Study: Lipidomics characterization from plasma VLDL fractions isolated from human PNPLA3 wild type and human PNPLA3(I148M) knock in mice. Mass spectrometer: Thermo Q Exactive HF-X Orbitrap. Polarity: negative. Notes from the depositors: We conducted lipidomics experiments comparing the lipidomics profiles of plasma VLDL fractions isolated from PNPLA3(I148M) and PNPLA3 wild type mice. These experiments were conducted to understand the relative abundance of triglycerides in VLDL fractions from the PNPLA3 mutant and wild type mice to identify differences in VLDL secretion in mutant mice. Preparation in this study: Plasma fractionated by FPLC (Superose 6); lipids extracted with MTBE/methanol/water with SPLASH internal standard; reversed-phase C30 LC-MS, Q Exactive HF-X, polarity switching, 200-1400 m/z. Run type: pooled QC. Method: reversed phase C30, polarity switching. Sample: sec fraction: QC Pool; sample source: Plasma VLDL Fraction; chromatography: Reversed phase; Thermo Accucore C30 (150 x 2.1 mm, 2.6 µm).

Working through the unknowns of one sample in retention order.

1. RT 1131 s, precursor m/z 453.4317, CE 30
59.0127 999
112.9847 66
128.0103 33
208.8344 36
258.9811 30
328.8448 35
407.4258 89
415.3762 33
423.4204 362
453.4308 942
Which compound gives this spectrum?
Composition C29H57O3-; not identified further.

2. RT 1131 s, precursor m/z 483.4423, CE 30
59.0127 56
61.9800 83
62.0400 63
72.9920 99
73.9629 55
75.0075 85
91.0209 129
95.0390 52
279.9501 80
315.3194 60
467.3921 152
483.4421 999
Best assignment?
Best ion formula, uncertain: C30H59O4-. The spectrum may be mixed.

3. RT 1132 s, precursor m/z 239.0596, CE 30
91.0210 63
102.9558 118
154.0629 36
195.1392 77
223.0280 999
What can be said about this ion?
Ranked ion formulas (unconfirmed): C11H12ClN2O2- (34% of fragment height); C8H15O6S- (40% of fragment height).

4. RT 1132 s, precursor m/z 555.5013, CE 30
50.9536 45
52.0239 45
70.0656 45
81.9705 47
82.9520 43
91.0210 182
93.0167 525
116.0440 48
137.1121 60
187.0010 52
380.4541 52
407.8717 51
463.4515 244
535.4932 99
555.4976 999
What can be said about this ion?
Losses from the precursor: HF to 535.4932.

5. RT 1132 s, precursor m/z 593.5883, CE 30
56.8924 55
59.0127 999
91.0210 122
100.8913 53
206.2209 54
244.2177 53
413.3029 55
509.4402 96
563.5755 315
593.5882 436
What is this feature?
Best ion formula, uncertain: C39H77O3-.

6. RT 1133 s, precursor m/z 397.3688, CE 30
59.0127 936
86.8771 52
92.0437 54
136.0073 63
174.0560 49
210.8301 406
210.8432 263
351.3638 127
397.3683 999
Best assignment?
Composition C25H49O3-; not identified further.

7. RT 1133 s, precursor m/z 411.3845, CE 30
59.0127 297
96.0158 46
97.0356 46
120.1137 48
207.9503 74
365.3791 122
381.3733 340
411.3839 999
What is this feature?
Composition C26H51O3-; not identified further.

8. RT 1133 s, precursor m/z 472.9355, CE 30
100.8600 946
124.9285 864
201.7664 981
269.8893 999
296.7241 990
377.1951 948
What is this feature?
Reads as inorganic or metal-containing ion. The spectrum may be mixed.

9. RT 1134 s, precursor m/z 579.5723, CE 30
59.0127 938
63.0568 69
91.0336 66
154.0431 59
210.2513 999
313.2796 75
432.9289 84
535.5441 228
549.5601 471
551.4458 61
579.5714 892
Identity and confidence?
Best ion formula, uncertain: C38H75O3-.

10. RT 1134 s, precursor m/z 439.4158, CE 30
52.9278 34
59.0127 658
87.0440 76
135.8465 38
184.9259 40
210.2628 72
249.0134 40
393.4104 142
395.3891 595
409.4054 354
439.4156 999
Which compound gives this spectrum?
Composition C28H55O3-; not identified further.
Peak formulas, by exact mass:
  87.0440 = C4H7O2-
  393.4104 = C27H53O- loss of CH2O2
  395.3891 = C26H51O2- loss of C2H4O
  409.4054 = C27H53O2- loss of CH2O
  439.4156 = precursor

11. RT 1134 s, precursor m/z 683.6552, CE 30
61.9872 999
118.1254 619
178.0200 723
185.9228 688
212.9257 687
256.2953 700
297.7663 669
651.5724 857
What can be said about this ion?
Reads as inorganic or metal-containing ion.

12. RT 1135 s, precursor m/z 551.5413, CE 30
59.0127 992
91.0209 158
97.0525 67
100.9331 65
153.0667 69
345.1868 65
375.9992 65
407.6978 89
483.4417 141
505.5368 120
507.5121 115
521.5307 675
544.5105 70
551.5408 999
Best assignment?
Composition C36H71O3-; not identified further.

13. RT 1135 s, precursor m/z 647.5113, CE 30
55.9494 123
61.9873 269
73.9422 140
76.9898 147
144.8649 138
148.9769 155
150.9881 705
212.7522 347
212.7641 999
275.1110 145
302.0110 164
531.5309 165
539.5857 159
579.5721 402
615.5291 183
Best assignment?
Reads as inorganic or metal-containing ion.

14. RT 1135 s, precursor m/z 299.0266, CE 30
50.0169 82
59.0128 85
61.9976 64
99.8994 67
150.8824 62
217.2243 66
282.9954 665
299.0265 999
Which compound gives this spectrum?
Ranked ion formulas (unconfirmed): C9H7N4O8- (46% of fragment height).

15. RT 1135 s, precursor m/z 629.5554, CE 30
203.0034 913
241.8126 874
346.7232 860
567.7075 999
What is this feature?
Reads as inorganic or metal-containing ion.

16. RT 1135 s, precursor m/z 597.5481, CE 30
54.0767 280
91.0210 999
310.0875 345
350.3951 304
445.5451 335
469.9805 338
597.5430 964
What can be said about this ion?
Best ion formula, uncertain: C37H73O5-. Another ion of the same compound would help confirm this. Much of the strong signal is not assigned to this ion.
